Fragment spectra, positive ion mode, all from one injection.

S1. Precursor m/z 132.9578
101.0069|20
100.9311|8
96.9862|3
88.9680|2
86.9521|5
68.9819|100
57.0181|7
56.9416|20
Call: Reads as inorganic or metal-containing ion. Confidence 0.80. Eluted at 14.0 min.

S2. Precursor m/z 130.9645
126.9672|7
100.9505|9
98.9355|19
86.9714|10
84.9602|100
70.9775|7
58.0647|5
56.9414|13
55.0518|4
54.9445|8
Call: Reads as inorganic or metal-containing ion. Confidence 0.80. Eluted at 14.0 min.

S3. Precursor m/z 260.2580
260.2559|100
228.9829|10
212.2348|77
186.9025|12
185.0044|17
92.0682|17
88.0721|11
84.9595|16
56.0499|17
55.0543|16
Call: Best ion formula, uncertain: C15H34NO2+. Much of the strong signal is not assigned to this ion. Eluted at 14.0 min.

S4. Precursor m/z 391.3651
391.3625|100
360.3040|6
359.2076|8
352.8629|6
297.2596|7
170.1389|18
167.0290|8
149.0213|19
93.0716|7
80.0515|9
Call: Ion formula C23H48N2NaO+; adduct and structure open. Another ion of the same compound would help confirm this. Eluted at 14.0 min.

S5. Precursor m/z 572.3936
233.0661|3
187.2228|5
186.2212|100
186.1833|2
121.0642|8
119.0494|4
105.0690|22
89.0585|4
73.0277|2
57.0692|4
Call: Tentative formulas, best first: C34H54NO6+, score 0.66. Assuming C34H54NO6+: main product ions: 186.2212 C12H28N+, 121.0642 C8H9O+, 105.0690 C8H9+, 57.0692 C4H9+. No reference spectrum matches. Eluted at 14.1 min.

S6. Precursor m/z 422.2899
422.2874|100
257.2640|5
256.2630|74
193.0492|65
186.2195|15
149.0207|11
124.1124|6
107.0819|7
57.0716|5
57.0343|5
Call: Best ion formula, uncertain: C24H40NO5+. Confidence 0.80. Eluted at 14.1 min.
Peak assignments: m/z 124.1124 C8H14N+ | m/z 193.0492 C10H9O4+ | m/z 256.2630 C16H34NO+ | m/z 422.2874 C24H40NO5+ (precursor)

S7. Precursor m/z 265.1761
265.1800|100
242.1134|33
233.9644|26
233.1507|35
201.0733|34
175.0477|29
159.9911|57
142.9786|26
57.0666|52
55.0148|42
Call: Precursor loses CH4O to 233.1507. Formula: undetermined. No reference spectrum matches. Eluted at 14.1 min.

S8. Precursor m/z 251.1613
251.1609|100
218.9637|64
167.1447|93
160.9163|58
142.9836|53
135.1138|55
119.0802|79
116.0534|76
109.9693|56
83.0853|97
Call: Formula: undetermined. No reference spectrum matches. Eluted at 14.1 min.

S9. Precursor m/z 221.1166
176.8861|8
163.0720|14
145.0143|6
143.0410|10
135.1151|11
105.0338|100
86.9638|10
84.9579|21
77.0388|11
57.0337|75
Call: Best ion formula, uncertain: C13H17O3+. A better scan would help confirm this. Confidence 0.85. Eluted at 14.1 min.
Peak assignments: m/z 57.0337 C3H5O+ | m/z 77.0388 C6H5+ | m/z 105.0338 C7H5O+

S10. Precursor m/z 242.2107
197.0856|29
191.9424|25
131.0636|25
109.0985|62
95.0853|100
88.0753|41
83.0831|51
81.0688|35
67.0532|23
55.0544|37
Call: Ion formula C14H28NO2+; adduct and structure open. Eluted at 14.1 min.

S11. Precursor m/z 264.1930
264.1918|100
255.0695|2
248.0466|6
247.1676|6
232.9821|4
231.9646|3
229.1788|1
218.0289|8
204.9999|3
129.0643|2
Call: Ion formula C14H27NNaO2+; adduct and structure open. Another ion of the same compound would help confirm this. Eluted at 14.1 min.

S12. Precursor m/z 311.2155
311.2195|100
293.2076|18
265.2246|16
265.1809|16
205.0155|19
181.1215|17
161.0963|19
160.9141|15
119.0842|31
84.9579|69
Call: Formula: undetermined. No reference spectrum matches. Eluted at 14.1 min.

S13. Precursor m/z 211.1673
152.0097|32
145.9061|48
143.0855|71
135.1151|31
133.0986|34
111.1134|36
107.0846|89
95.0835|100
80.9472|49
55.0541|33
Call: Best ion formula, uncertain: C13H23O2+. The call may need more than this one scan. Much of the strong signal is not assigned to this ion. Eluted at 14.2 min.

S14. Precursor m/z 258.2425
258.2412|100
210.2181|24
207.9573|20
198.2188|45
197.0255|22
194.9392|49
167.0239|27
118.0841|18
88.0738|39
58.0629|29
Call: Best ion formula, uncertain: C15H32NO2+. Much of the strong signal is not assigned to this ion. Eluted at 14.2 min.

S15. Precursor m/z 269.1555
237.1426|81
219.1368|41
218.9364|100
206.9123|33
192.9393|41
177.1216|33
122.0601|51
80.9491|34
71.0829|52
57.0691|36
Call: Formula: undetermined. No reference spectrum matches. Eluted at 14.2 min.

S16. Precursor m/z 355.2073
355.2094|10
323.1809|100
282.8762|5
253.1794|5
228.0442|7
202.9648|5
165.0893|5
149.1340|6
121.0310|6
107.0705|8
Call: Precursor loses CH4O to 323.1809. Formula: undetermined. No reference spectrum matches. Eluted at 14.2 min.

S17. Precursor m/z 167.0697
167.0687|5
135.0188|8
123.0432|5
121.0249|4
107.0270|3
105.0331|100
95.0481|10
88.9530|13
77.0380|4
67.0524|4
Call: Best ion formula, uncertain: C9H11O3+. A better scan would help confirm this. Confidence 0.84. Eluted at 14.2 min.
Chance of each structure for C9H10O3 [M+H]+: 3,5-Dimethoxybenzaldehyde, COc1cc(C=O)cc(OC)c1 (0.07) | 2-Hydroxyethyl benzoate, O=C(OCCO)c1ccccc1 (0.03) | other (0.90)
Peak assignments: m/z 95.0481 C6H7O+ | m/z 105.0331 C7H5O+ | m/z 123.0432 C7H7O2+ | m/z 167.0687 C9H11O3+ (precursor)

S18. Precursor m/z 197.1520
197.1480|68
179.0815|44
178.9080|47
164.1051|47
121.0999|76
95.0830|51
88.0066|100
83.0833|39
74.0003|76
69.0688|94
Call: Formula: undetermined. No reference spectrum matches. Eluted at 14.2 min.

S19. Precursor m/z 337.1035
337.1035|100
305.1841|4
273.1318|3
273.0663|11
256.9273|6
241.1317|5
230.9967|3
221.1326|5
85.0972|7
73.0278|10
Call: Ion formula C18H18NaO5+; adduct and structure open. Another ion of the same compound would help confirm this. Eluted at 14.2 min.

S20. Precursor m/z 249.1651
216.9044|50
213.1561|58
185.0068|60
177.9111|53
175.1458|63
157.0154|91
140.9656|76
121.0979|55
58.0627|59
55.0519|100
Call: Formula: undetermined. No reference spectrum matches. Eluted at 14.3 min.

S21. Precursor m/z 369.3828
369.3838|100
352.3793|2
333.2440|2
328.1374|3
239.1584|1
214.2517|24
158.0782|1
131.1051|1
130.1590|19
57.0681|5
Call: Likely 1-octyl-3-tetradecylurea, CCCCCCCCCCCCCCNC(=O)NCCCCCCCC or a close isomer (C23H48N2O, [M+H]+). Class: Organic carbonic acids and derivatives. A better scan would help confirm this. Confidence 0.72. Eluted at 14.3 min.
Chance of each structure for C23H48N2O [M+H]+: 1-octyl-3-tetradecylurea, CCCCCCCCCCCCCCNC(=O)NCCCCCCCC (0.72) | other (0.28)
Peak assignments: m/z 130.1590 C8H20N+ | m/z 214.2517 C14H32N+ | m/z 369.3838 C23H49N2O+ (precursor)

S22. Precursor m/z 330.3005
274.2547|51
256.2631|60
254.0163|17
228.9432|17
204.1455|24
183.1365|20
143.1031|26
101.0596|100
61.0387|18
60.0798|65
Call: Tentative formulas, best first: C19H40NO3+, score 0.63. Top candidate: [M+H]+ of C19H39NO3. Assuming C19H40NO3+: assigned ions: 256.2631 C16H34NO+, 101.0596 C5H9O2+, 60.0798 C3H10N+. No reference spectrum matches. Eluted at 14.3 min.

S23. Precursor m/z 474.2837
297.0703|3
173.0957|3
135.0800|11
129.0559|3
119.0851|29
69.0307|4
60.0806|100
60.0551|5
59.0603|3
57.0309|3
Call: Formula: undetermined. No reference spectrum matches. Eluted at 14.4 min.

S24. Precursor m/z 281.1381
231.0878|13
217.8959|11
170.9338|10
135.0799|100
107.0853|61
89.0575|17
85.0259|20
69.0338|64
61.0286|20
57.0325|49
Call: Best ion formula, uncertain: C15H21O5+. A better scan would help confirm this. Confidence 0.84. Eluted at 14.4 min.
Chance of each structure for C15H22O6 [M+H-H2O]+: Cc1ccc(C2OC(CO)C(O)C(C(O)CO)O2)cc1C (0.20) | Cc1ccc(C2OCC(O)C(C(O)C(O)CO)O2)cc1C (0.06) | Cc1ccc(C2OCC(O)C(C(O)C(O)CO)O2)c(C)c1 (0.05) | other (0.69)
Peak assignments: m/z 57.0325 C3H5O+ | m/z 61.0286 C2H5O2+ | m/z 69.0338 C4H5O+ | m/z 107.0853 C8H11+ | m/z 135.0799 C9H11O+

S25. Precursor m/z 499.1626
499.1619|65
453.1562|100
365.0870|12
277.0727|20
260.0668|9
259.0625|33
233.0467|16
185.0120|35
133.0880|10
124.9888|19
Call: Precursor loses CH2O2 to 453.1562. Formula: undetermined. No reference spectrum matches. Eluted at 14.4 min.

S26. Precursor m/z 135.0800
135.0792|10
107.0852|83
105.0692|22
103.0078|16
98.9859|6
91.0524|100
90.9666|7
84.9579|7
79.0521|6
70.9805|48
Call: Ion C9H11O+, likely [M+H]+ of C9H10O; structure open. Much of the strong signal is not assigned to this ion. Eluted at 14.4 min.

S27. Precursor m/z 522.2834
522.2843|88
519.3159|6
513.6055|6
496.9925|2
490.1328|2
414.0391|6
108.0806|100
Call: Tentative formulas, best first: C31H40NO6+, score 0.27. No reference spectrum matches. Eluted at 14.4 min.

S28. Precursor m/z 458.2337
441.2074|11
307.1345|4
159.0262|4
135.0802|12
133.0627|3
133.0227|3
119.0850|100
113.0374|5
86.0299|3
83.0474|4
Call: Precursor loses NH3 to 441.2074. Formula: undetermined. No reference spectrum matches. Eluted at 14.4 min.

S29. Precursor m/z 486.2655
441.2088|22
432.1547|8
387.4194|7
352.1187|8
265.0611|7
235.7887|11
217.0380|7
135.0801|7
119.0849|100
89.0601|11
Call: Precursor loses C2H7N to 441.2088. Formula: undetermined. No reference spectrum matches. Eluted at 14.5 min.

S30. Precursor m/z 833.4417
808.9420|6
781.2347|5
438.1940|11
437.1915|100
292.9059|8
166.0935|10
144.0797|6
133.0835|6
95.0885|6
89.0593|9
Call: Formula: undetermined. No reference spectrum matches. Eluted at 14.5 min.

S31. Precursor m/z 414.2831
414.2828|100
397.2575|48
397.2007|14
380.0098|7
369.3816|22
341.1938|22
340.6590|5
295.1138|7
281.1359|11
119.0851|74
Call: Precursor loses NH3 to 397.2575. Formula: undetermined. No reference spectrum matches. Eluted at 14.5 min.

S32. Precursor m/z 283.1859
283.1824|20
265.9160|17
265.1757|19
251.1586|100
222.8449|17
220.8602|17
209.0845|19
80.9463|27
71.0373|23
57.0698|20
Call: Precursor loses H2O to 265.1757, CH4O to 251.1586. Tentative formulas, best first: C11H27N2O6+, score 0.17. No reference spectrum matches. Eluted at 14.5 min.

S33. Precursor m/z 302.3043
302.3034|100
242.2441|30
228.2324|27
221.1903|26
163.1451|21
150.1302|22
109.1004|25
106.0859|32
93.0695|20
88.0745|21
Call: Ion formula C18H40NO2+; adduct and structure open. Eluted at 14.5 min.

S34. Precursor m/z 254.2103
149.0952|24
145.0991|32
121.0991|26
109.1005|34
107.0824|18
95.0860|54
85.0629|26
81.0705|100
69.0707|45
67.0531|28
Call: Ion formula C15H28NO2+; adduct and structure open. A better scan would help confirm this. Much of the strong signal is not assigned to this ion. Eluted at 14.6 min.

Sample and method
Organism or sample type: Mus musculus
Acquired on: 6545 Q-TOF LC/MS
Health: ARDS model
Material: bronchoalveolar lavage fluid
Latitude and longitude as deposited: 40.00 N, 83.02 W
Treatment: sham (no EV treatment)
Extract: chloroform-methanol-water (1:3:1)
Data set: Metadata upload MSV000089900 -GNPS - Untargeted metabolomics of mice BALF (treatment of ARDS with engineered EVs) (POSITIVE mode)
Keywords: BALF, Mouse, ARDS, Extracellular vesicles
